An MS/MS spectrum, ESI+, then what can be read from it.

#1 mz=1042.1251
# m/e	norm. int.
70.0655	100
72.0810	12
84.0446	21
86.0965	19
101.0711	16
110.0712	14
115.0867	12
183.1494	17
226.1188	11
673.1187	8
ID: By mass alone: 115.0867 C5H11N2O+, 110.0712 C5H8N3+, 101.0711 C4H9N2O+, 86.0965 C5H12N+, 84.0446 C4H6NO+, 72.0810 C4H10N+, 70.0655 C4H8N+. Often a marker: 86.0965 (leucine or isoleucine immonium), 84.0446 (glutamate or glutamine fragment), 70.0655 (proline immonium); isomers are possible. No formula scored well. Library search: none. RT 3.8 min.

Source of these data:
Source: Homo sapiens
Acquired on: Q Exactive
Sample metadata: material: human milk
Tags: Human milk, Breastmilk
